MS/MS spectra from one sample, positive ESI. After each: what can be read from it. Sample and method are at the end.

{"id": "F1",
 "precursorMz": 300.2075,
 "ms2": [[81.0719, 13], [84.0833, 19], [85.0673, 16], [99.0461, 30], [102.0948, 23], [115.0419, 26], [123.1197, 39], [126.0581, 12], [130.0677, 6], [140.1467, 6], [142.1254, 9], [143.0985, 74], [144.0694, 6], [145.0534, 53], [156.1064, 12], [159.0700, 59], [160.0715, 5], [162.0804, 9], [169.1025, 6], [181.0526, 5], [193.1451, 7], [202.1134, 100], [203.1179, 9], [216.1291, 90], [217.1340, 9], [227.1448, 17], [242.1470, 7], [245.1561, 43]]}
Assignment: Small ions: 99.0461 C5H7O2+, 81.0719 C6H9+. Candidate ion formulas, none certain: C16H31NO2P+ (score 0.25, explains 79%). Eluted at 2.9 min.

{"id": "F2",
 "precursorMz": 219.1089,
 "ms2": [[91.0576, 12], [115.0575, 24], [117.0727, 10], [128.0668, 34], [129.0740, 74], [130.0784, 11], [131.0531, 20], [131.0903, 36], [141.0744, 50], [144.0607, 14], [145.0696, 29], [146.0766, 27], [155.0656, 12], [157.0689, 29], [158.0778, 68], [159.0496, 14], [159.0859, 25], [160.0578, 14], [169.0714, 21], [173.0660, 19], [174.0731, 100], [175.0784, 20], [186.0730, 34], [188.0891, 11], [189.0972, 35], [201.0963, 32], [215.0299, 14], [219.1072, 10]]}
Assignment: Mass differences fit CH2O to 189.0972, C2H6O to 173.0660. Eluted at 3.2 min.

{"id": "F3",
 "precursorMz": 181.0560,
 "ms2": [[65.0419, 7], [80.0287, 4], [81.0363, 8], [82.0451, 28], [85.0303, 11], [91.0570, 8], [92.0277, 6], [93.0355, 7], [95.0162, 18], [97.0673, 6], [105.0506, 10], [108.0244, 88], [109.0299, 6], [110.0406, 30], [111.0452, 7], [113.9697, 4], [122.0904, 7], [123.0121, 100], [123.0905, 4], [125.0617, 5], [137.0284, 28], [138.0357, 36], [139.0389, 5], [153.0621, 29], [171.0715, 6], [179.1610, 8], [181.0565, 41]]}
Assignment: Probably not a sample metabolite as such: calcium adduct ion, CaC8H13O2+. Eluted at 3.3 min.

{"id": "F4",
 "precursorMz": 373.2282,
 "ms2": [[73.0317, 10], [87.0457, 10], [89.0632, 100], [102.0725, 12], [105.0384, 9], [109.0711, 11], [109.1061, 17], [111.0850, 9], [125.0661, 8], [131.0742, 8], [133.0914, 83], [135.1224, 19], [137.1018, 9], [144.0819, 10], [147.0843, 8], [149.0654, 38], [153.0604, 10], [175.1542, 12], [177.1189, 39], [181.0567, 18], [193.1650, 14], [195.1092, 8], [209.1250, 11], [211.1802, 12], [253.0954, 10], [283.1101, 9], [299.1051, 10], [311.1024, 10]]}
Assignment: Mass differences fit C6H12O6 to 193.1650. Small ions: 87.0457 C4H7O2+. Eluted at 3.6 min.

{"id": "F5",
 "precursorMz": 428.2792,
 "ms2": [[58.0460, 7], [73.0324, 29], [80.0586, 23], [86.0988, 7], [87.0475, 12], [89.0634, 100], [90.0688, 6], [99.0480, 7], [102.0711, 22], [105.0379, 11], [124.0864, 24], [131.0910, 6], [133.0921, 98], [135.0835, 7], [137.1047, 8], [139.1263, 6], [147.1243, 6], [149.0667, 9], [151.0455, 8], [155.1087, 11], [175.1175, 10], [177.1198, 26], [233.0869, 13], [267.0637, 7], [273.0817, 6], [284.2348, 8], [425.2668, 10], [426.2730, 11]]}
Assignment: Small ions: 155.1087 C9H15O2+, 147.1243 C5H15N4O+. Eluted at 3.8 min.

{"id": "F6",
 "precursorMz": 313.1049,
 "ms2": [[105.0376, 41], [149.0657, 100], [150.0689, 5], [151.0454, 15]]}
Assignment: Ion formula probably C18H17O5+. A better scan would help confirm this. Some main peaks are unassigned, so the spectrum may be mixed. Eluted at 3.8 min.

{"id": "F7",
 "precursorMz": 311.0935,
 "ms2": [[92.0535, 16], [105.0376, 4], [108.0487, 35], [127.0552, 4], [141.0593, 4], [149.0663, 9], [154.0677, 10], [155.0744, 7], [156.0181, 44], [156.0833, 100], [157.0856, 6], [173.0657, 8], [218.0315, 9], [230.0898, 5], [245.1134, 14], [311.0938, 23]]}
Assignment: Unknown. Eluted at 3.8 min.

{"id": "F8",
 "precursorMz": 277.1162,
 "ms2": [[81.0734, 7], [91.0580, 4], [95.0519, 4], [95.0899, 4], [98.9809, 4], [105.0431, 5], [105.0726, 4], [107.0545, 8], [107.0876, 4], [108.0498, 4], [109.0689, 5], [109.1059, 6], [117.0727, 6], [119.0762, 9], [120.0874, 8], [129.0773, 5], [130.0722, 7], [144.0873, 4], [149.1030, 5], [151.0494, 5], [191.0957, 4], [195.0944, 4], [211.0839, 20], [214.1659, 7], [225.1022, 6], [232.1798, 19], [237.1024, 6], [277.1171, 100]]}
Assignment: Small ions: 107.0876 C8H11+. Eluted at 3.9 min.

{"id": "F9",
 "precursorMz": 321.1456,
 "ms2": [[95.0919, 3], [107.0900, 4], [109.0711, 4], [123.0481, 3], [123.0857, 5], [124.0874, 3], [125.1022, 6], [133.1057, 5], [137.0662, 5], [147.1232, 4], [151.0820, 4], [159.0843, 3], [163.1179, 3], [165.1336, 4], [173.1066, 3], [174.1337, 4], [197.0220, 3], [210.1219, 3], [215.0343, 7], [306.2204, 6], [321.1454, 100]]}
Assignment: Ion formula probably C16H26KO4+. Another ion of the same compound would help confirm this. Eluted at 4.1 min.

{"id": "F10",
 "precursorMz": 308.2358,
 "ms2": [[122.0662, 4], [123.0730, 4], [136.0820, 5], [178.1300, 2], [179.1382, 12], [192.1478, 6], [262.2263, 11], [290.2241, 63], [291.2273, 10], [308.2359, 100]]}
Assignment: Mass differences fit H2O to 290.2241. Candidate ion formulas, none certain: C17H30N3O2+ (score 0.27, explains 35%). Eluted at 4.3 min.

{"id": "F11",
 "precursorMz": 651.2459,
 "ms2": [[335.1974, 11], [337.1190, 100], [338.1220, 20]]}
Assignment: Ion formula probably C34H36N4NaO8+. Eluted at 4.3 min.

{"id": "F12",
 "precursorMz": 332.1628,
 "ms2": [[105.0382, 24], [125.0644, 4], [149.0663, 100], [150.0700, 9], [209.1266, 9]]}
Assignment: Ion formula probably C16H27ClNO4+. A better scan would help confirm this. Some main peaks are unassigned, so the spectrum may be mixed. Eluted at 4.3 min.

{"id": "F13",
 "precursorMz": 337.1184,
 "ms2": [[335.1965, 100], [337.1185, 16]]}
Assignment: Ion formula probably C16H23ClNaO4+. Another ion of the same compound would help confirm this. Some main peaks are unassigned, so the spectrum may be mixed. Eluted at 4.3 min.

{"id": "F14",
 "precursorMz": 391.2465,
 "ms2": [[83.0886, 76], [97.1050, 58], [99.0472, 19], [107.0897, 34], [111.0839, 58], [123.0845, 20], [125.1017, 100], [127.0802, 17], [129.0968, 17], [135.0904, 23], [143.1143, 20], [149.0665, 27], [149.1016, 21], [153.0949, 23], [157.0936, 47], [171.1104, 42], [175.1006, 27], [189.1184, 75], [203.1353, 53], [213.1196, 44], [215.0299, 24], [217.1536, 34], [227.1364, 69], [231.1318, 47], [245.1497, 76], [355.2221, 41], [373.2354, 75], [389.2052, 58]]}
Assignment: Ion formula probably C21H36NaO5+. Another ion of the same compound would help confirm this. Some main peaks are unassigned, so the spectrum may be mixed. Eluted at 4.5 min.

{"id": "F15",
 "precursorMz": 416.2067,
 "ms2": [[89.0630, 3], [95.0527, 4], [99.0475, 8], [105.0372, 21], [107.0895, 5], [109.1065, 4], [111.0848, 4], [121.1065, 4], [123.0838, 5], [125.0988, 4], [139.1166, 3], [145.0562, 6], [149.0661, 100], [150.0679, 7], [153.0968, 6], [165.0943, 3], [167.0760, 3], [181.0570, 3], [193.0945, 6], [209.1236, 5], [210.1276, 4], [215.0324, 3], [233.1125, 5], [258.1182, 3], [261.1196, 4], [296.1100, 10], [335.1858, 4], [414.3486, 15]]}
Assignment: Ion formula probably C23H30NO6+. Another ion of the same compound would help confirm this. Some main peaks are unassigned, so the spectrum may be mixed. Eluted at 4.5 min.

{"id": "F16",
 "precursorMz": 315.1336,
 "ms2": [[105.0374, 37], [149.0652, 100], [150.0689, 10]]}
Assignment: Ion formula probably C17H19N2O4+. A better scan would help confirm this. Some main peaks are unassigned, so the spectrum may be mixed. Eluted at 4.6 min.

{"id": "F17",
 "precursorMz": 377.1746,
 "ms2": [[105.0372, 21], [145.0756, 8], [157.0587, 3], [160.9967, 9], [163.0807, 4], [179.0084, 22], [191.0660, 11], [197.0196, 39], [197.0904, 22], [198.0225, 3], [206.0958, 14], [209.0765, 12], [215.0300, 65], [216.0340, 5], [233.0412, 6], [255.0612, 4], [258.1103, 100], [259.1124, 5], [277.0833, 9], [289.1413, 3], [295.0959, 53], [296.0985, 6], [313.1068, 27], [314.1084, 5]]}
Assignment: Candidate ion formulas, none certain: C16H29N2O6S+ (score 0.13, explains 91%). Eluted at 4.6 min.

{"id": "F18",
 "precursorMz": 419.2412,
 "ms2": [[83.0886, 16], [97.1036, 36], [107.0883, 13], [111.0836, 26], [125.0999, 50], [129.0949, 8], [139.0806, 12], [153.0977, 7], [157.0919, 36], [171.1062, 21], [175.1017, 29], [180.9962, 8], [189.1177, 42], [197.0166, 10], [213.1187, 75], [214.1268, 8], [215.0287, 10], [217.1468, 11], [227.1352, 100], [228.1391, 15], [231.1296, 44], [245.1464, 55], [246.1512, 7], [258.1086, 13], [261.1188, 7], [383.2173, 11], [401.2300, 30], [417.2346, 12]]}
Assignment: Mass differences fit H2O to 401.2300, 2 H2O to 383.2173. Eluted at 4.7 min.

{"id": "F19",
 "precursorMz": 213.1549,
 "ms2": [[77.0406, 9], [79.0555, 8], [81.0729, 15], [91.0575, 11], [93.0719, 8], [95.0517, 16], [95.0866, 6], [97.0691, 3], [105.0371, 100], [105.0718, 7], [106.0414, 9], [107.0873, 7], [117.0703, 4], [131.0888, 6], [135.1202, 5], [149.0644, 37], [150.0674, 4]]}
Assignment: No annotation. Eluted at 4.7 min.

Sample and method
Sample origin: Homo sapiens
Mass spectrometer: maXis
Preparation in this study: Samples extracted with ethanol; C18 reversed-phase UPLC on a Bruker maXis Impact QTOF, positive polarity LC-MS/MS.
Material: oral cavity swab
Method: C18 RP-UPLC maXis Impact positive mode
Clinical group: healthy late preterm infant
Keywords: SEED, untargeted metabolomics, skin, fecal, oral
